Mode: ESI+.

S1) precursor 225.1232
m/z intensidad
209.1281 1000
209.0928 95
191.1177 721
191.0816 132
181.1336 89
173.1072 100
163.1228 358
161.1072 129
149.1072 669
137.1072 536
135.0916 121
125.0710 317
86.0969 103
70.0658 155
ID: The ion is C11H17N2O3+. Elutes at 7.8 min.
Assigned peaks: 70.0658 = C4H8N+ | 86.0969 = C5H12N+ | 125.0710 = C6H9N2O+ | 135.0916 = C8H11N2+ (loss of C3H6O3) | 137.1072 = C8H13N2+ (loss of C3H4O3) | 149.1072 = C9H13N2+ (loss of C2H4O3) | 161.1072 = C10H13N2+ (loss of CH2O2 + H2O) | 163.1228 = C10H15N2+ (loss of CH2O3) | 181.1336 = C10H17N2O+ (loss of CO2) | 191.0816 = C10H11N2O2+ (loss of CH6O) | 209.0928 = C10H13N2O3+ (loss of CH4)

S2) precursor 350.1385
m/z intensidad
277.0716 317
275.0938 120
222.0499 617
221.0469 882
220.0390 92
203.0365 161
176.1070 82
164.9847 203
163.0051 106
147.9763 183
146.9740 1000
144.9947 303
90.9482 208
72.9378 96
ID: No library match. No formula scored well. Elutes at 7.8 min.

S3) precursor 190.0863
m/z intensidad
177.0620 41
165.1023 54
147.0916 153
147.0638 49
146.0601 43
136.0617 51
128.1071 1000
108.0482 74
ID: Tentative composition C11H12NO2+. Much of the strong signal is not assigned to this ion. Elutes at 7.9 min.

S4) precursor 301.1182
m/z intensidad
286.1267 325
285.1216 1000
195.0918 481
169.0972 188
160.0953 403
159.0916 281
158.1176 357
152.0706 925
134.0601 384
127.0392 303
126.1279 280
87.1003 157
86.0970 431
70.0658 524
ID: Tentative composition C16H17N2O4+. A better scan would help confirm this. Elutes at 7.9 min.

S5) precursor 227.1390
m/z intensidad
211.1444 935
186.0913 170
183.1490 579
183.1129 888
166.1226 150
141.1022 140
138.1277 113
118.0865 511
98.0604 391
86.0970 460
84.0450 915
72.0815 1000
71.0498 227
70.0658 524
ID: C11H19N2O3+; most likely C11H18N2O3 as [M+H]+. No structure assigned. Elutes at 8.0 min.
Assigned peaks: 70.0658 = C4H8N+ | 71.0498 = C4H7O+ | 72.0815 = C4H10N+ | 84.0450 = C4H6NO+ | 86.0970 = C5H12N+ | 98.0604 = C5H8NO+ | 118.0865 = C5H12NO2+ | 138.1277 = C9H16N+ (loss of C2H3NO3) | 141.1022 = C7H13N2O+ (loss of C4H6O2) | 166.1226 = C10H16NO+ (loss of CH3NO2) | 183.1129 = C9H15N2O2+ (loss of C2H4O) | 183.1490 = C10H19N2O+ (loss of CO2)

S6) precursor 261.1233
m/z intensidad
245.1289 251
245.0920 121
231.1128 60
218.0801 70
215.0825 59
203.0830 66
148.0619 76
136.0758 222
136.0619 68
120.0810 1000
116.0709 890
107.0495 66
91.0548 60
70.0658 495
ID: [M+H]+ of C14H16N2O3; a weak lead is cyclo(tyrosyl-prolyl), O=C1NC(Cc2ccc(O)cc2)C(=O)N2CCCC12 or something close to it. Elutes at 8.0 min.
Candidates for C14H16N2O3 [M+H]+, with the chance of each: cyclo(tyrosyl-prolyl), O=C1NC(Cc2ccc(O)cc2)C(=O)N2CCCC12 69% | cyclo(-L-Phe-D-6-Hyp), O=C1C(Cc2ccccc2)N=C(O)C2(O)CCCN12 8% | 3S-hydroxylcyclo(S-Pro-S-Phe), O=C1NC(Cc2ccccc2)C(=O)N2C(O)CCC12 7% | cyclo(Phe-4-Hyp), O=C1C(Cc2ccccc2)N=C(O)C2CC(O)CN12 4% | not listed 12%
Assigned peaks: 70.0658 = C4H8N+ | 91.0548 = C7H7+ | 107.0495 = C7H7O+ | 116.0709 = C5H10NO2+ | 120.0810 = C8H10N+ | 136.0758 = C8H10NO+ | 215.0825 = C12H11N2O2+ (loss of C2H6O) | 231.1128 = C13H15N2O2+ (loss of CH2O) | 245.0920 = C13H13N2O3+ (loss of CH4)

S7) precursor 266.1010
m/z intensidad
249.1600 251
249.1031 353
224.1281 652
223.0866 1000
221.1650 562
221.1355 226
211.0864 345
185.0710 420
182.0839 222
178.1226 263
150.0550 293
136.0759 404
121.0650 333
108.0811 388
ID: Tentative composition C13H16NO5+. A better scan would help confirm this. Much of the strong signal is not assigned to this ion. Elutes at 8.1 min.

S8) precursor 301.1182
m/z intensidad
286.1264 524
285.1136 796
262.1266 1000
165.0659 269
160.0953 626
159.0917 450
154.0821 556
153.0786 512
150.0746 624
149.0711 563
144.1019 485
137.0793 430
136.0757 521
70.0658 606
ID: The ion is C16H17N2O4+. A better scan would help confirm this. Elutes at 8.1 min.

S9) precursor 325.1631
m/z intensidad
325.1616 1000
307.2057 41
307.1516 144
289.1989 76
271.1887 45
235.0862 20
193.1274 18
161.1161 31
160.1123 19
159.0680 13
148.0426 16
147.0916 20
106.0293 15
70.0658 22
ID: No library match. No formula scored well. Low-mass fragments fit 160.1123 C11H14N+, 147.0916 C9H11N2+, 70.0658 C4H8N+. Possible markers: 70.0658 (proline immonium). Elutes at 8.1 min.

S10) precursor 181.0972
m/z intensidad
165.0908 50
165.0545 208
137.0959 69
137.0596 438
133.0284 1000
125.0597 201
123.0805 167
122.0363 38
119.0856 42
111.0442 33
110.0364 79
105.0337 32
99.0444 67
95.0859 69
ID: Tentative composition C9H13N2O2+. A better scan would help confirm this. Much of the strong signal is not assigned to this ion. Elutes at 8.2 min.

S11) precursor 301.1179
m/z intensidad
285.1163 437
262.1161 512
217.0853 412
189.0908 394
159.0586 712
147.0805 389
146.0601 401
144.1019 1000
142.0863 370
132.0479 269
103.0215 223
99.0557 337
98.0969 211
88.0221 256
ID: The ion is C16H17N2O4+. A better scan would help confirm this. Elutes at 8.3 min.

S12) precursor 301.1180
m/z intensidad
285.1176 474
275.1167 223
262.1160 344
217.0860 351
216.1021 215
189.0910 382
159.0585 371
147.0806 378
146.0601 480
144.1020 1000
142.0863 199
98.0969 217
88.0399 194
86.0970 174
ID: The ion is C16H17N2O4+. A better scan would help confirm this. Elutes at 8.3 min.

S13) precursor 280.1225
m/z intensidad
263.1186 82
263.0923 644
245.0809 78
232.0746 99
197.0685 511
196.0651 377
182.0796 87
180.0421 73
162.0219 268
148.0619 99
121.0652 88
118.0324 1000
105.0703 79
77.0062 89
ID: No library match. No formula scored well. Low-mass fragments fit 148.0619 C6H6N5+, 121.0652 C8H9O+, 105.0703 C8H9+. Elutes at 8.4 min.

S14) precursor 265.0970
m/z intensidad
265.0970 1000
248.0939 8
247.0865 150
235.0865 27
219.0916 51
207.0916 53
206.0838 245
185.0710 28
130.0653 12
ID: Likely Perlolyrine, OCc1ccc(-c2nccc3c2[nH]c2ccccc23)o1 (C16H12N2O2, [M+H]+). Elutes at 8.4 min.
Candidates for C16H12N2O2 [M+H]+, with the chance of each: Perlolyrine, OCc1ccc(-c2nccc3c2[nH]c2ccccc23)o1 74% | not listed 26%
Assigned peaks: 130.0653 = C9H8N+ | 185.0710 = C11H9N2O+ (loss of C5H4O) | 206.0838 = C14H10N2+• | 207.0916 = C14H11N2+ (loss of C2H2O2) | 219.0916 = C15H11N2+ (loss of CH2O2) | 235.0865 = C15H11N2O+ (loss of CH2O) | 247.0865 = C16H11N2O+ (loss of H2O) | 265.0970 = C16H13N2O2+ (precursor)

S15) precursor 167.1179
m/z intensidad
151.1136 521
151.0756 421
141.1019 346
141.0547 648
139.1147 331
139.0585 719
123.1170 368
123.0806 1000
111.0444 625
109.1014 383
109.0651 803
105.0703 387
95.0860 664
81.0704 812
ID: Tentative composition C9H15N2O+. A better scan would help confirm this. Elutes at 8.5 min.
Assigned peaks: 81.0704 = C6H9+ (loss of C3H6N2O) | 95.0860 = C7H11+ (loss of C2H4N2O) | 105.0703 = C8H9+ (loss of CH6N2O) | 109.0651 = C7H9O+ (loss of C2H6N2) | 109.1014 = C8H13+ (loss of CH2N2O) | 123.0806 = C8H11O+ (loss of CH4N2) | 141.1019 = C7H13N2O+ (loss of C2H2)

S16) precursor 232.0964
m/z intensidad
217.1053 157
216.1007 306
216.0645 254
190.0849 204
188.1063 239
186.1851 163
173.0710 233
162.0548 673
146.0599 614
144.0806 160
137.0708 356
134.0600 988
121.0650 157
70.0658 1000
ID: Tentative composition C13H14NO3+. This spectrum alone may not be enough to confirm it. Elutes at 8.5 min.
Candidates for C13H13NO3 [M+H]+, with the chance of each: 2-(1,3,4,9-tetrahydropyrano[3,4-b]indol-1-yl)acetic acid, O=C(O)CC1OCCc2c1[nH]c1ccccc21 18% | 1,3,4,9-tetrahydropyrano[3,4-b]indol-1-yl acetate, CC(=O)OC1OCCc2c1[nH]c1ccccc21 5% | not listed 77%
Assigned peaks: 70.0658 = C4H8N+ | 121.0650 = C8H9O+ | 134.0600 = C8H8NO+ (loss of C5H6O2) | 144.0806 = C10H10N+ (loss of C3H4O3) | 146.0599 = C9H8NO+ (loss of C4H6O2) | 162.0548 = C9H8NO2+ (loss of C4H6O)

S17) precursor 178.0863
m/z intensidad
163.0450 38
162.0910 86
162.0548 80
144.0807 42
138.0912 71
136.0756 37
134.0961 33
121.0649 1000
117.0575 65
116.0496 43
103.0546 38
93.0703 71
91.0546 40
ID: [M+H-H2O]+ of C10H13NO3; a weak lead is N-Acetyldopamine, CC(=O)NCCc1ccc(O)c(O)c1 or something close to it. Elutes at 8.6 min.
Candidates for C10H13NO3 [M+H-H2O]+, with the chance of each: N-Acetyldopamine, CC(=O)NCCc1ccc(O)c(O)c1 31% | 2-hydroxy-N-[2-(4-hydroxyphenyl)ethyl]acetamide, O=C(CO)NCCc1ccc(O)cc1 (in silico) 3% | not listed 66%
Assigned peaks: 93.0703 = C7H9+ (loss of C3H3NO2) | 116.0496 = C8H6N+ (loss of C2H6O2) | 121.0649 = C8H9O+ (loss of C2H3NO) | 162.0548 = C9H8NO2+ (loss of CH4)

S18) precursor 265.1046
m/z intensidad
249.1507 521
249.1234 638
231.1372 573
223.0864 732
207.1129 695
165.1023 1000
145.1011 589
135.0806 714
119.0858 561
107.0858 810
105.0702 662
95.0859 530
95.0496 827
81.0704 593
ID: The ion is C12H18NaO5+. This ion alone may not settle the call. Elutes at 8.7 min.
Assigned peaks: 81.0704 = C6H9+ | 95.0496 = C6H7O+ | 95.0859 = C7H11+ | 105.0702 = C8H9+ | 107.0858 = C8H11+ | 119.0858 = C9H11+ | 135.0806 = C9H11O+ | 145.1011 = C11H13+

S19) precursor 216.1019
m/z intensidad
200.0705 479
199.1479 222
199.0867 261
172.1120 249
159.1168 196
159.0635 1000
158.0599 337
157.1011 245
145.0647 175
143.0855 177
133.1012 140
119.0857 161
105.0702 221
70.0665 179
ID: The ion is C13H14NO2+. A better scan would help confirm this. Elutes at 8.7 min.
Assigned peaks: 105.0702 = C8H9+ | 119.0857 = C9H11+ (loss of C4H3NO2) | 133.1012 = C10H13+ (loss of C3HNO2) | 143.0855 = C11H11+ (loss of C2H3NO2) | 145.0647 = C10H9O+ (loss of C3H5NO) | 157.1011 = C12H13+ (loss of CHNO2) | 158.0599 = C10H8NO+ (loss of C3H6O) | 172.1120 = C12H14N+ (loss of CO2) | 200.0705 = C12H10NO2+ (loss of CH4)

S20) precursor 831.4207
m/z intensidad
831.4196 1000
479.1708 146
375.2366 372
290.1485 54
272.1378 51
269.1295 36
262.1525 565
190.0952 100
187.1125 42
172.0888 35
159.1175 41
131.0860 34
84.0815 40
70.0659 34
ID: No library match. No formula scored well. Low-mass fragments fit 159.1175 C12H15+, 131.0860 C10H11+, 84.0815 C5H10N+. Elutes at 8.8 min.

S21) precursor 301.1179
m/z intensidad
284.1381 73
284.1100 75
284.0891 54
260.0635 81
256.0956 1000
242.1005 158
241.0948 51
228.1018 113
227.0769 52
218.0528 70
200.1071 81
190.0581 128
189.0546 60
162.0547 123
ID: Reads as metal adduct ion. Elutes at 8.8 min.

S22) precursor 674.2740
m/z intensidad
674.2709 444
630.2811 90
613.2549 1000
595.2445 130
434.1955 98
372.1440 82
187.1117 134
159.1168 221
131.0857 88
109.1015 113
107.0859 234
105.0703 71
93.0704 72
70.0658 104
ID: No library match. No formula scored well. Low-mass fragments fit 159.1168 C12H15+, 131.0857 C10H11+, 109.1015 C8H13+, 107.0859 C8H11+, 105.0703 C8H9+, 93.0704 C7H9+, 70.0658 C4H8N+. Elutes at 8.8 min.

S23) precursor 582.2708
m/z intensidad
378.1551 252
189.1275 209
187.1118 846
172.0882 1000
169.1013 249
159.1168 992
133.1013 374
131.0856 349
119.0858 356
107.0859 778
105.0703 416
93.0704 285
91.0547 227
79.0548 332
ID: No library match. Ranked ion formulas (unconfirmed): C32H40NO9+ 0.23. Low-mass fragments fit 169.1013 C13H13+, 159.1168 C12H15+, 133.1013 C10H13+, 131.0856 C10H11+, 119.0858 C9H11+, 107.0859 C8H11+, 105.0703 C8H9+, 93.0704 C7H9+, 91.0547 C7H7+, 79.0548 C6H7+. Possible markers: 91.0547 (benzyl or tropylium). Elutes at 8.9 min.

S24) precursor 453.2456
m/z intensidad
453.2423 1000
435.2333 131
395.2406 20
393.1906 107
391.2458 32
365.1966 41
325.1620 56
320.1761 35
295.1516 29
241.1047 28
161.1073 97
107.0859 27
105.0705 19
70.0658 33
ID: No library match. No formula scored well. Low-mass fragments fit 161.1073 C10H13N2+, 107.0859 C8H11+, 105.0705 C8H9+. Elutes at 8.9 min.

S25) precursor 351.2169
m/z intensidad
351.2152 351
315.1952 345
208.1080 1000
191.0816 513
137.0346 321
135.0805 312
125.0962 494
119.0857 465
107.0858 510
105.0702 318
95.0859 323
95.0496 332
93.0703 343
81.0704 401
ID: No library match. No formula scored well. Low-mass fragments fit 135.0805 C9H11O+, 125.0962 C8H13O+, 119.0857 C9H11+, 107.0858 C8H11+, 105.0702 C8H9+, 95.0859 C7H11+, 95.0496 C6H7O+, 93.0703 C7H9+, 81.0704 C6H9+. Elutes at 8.9 min.

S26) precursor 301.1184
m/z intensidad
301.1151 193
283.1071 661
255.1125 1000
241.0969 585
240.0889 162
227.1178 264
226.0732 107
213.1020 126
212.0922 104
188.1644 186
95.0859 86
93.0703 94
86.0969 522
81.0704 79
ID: C16H17N2O4+; most likely C16H16N2O4 as [M+H]+. No structure assigned. A better scan would help confirm this. Elutes at 8.9 min.
Candidates for C16H16N2O4 [M+H]+, with the chance of each: C#CCCC(=O)NC(Cc1c[nH]c2ccc(O)cc12)C(=O)O (in silico) 7% | O=C(O)C(Cc1c[nH]c2ccc(O)cc12)NCc1ccco1 5% | not listed 88%
Assigned peaks: 81.0704 = C6H9+ | 93.0703 = C7H9+ | 95.0859 = C7H11+ | 212.0922 = C10H14NO4+ (loss of C6H3N) | 213.1020 = C13H13N2O+ (loss of C3H4O3) | 226.0732 = C13H10N2O2+• | 227.1178 = C14H15N2O+ (loss of C2H2O3) | 240.0889 = C14H12N2O2+• | 241.0969 = C14H13N2O2+ (loss of C2H4O2) | 255.1125 = C15H15N2O2+ (loss of CH2O2)

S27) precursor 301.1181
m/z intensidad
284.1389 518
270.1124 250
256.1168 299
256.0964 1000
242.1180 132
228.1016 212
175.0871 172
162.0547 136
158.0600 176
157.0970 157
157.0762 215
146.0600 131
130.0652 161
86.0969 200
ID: C16H17N2O4+; most likely C16H16N2O4 as [M+H]+. No structure assigned. Elutes at 8.9 min.
Candidates for C16H16N2O4 [M+H]+, with the chance of each: C#CCCC(=O)NC(Cc1c[nH]c2ccc(O)cc12)C(=O)O (in silico) 10% | O=C(O)C(Cc1c[nH]c2ccc(O)cc12)NCc1ccco1 7% | not listed 83%
Assigned peaks: 130.0652 = C9H8N+ | 146.0600 = C9H8NO+ | 157.0762 = C10H9N2+ | 158.0600 = C10H8NO+ | 162.0547 = C9H8NO2+ | 175.0871 = C10H11N2O+ | 228.1016 = C14H14NO2+ (loss of C2H3NO2) | 242.1180 = C15H16NO2+ (loss of CHNO2) | 256.0964 = C15H14NO3+ (loss of CH3NO)

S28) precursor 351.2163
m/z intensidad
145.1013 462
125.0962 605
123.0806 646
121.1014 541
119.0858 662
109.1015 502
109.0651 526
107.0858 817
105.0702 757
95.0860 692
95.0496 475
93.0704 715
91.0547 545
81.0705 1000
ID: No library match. No formula scored well. Low-mass fragments fit 145.1013 C11H13+, 125.0962 C8H13O+, 123.0806 C8H11O+, 121.1014 C9H13+, 119.0858 C9H11+, 109.1015 C8H13+, 109.0651 C7H9O+, 107.0858 C8H11+, 105.0702 C8H9+, 95.0860 C7H11+, 95.0496 C6H7O+, 93.0704 C7H9+, 91.0547 C7H7+, 81.0705 C6H9+. Possible markers: 91.0547 (benzyl or tropylium). Elutes at 8.9 min.

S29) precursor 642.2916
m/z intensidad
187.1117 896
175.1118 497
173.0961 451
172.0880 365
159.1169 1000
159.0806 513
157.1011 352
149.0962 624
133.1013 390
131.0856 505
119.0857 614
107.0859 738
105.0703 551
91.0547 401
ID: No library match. Ranked ion formulas (unconfirmed): C34H44NO11+ 0.30. Low-mass fragments fit 159.1169 C12H15+, 157.1011 C12H13+, 149.0962 C10H13O+, 133.1013 C10H13+, 131.0856 C10H11+, 119.0857 C9H11+, 107.0859 C8H11+, 105.0703 C8H9+, 91.0547 C7H7+. Possible markers: 91.0547 (benzyl or tropylium). Elutes at 9.0 min.

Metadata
Study organism: Streptomyces
MS platform: Q Exactive
Run details: medium: MYM; genotype: wild type; extract: methanol
Data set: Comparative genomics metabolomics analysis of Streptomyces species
